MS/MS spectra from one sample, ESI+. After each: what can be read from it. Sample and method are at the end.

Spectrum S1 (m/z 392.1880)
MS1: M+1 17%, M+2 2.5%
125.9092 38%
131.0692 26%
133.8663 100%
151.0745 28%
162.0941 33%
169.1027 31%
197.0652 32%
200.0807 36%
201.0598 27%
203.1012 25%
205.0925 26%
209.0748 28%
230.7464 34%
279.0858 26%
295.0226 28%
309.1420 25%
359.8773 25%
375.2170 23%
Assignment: No confident formula. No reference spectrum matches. Observed at 6.1 min. Energy setting: 15.

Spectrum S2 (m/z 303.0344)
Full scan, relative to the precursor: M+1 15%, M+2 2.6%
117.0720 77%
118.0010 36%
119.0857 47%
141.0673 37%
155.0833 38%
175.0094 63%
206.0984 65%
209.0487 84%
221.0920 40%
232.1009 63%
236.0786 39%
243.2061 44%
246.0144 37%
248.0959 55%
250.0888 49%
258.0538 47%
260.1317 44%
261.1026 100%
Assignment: No confident formula. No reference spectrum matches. Observed at 6.2 min. Energy setting: 15.

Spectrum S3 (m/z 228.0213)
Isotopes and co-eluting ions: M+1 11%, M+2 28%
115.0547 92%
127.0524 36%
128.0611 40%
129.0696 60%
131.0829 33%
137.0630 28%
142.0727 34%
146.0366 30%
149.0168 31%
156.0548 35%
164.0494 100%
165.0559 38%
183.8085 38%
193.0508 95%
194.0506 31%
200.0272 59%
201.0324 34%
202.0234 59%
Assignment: Precursor loses CO to 200.0272. Tentative formulas, best first: C13H7ClNO+ 0.21. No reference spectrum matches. Observed at 6.4 min. Energy setting: 15.

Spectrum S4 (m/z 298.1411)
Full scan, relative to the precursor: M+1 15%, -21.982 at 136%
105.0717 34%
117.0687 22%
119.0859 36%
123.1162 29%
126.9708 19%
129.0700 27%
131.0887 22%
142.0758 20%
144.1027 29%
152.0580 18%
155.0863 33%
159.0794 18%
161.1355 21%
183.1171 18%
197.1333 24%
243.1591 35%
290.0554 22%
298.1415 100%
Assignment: Tentative composition C16H21NNaO3+. Another ion of the same compound would help confirm this. Observed at 6.4 min. Energy setting: 15.
Peaks:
119.0859: C9H11+ (C7H10NNaO3 lost)
123.1162: C9H15+ (C7H6NNaO3 lost)
129.0700: C10H9+ (C6H12NNaO3 lost)
144.1027: C7H14NO2+ (C9H7NaO lost)
155.0863: C12H11+ (C4H10NNaO3 lost)
183.1171: C14H15+ (C2H6NNaO3 lost)
197.1333: C15H17+ (CH4NNaO3 lost)
298.1415: C16H21NNaO3+ (precursor)

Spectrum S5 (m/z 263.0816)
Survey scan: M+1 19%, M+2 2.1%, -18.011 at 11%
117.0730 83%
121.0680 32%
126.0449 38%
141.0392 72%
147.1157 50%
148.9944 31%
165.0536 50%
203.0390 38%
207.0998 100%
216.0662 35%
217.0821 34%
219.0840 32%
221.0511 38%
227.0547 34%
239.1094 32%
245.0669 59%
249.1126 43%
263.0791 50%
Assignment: No confident formula. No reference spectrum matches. Observed at 6.7 min. Energy setting: 15.

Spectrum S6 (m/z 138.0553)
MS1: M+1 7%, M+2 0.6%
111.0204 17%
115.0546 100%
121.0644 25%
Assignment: Tentative composition C7H8NO2+. Much of the strong signal is not assigned to this ion. Observed at 6.7 min. Energy setting: 15.

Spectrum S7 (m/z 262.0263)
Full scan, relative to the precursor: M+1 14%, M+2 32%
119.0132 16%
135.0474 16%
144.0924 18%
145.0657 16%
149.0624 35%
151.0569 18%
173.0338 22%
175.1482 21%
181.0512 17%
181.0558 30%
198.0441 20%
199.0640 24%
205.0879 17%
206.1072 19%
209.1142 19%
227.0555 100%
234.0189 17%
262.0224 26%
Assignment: No confident formula. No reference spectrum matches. Observed at 6.9 min. Energy setting: 15.

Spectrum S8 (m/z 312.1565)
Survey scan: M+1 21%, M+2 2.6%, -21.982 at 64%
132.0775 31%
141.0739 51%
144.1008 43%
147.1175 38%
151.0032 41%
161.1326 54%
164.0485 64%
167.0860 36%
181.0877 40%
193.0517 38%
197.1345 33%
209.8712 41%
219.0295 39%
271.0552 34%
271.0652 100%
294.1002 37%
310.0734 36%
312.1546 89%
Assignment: Low-mass fragments fit 161.1326 C12H17+, 147.1175 C11H15+. No confident formula. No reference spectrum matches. Observed at 6.9 min. Energy setting: 15.

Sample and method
Mass spectrometer: Waters SYNAPT G2-S
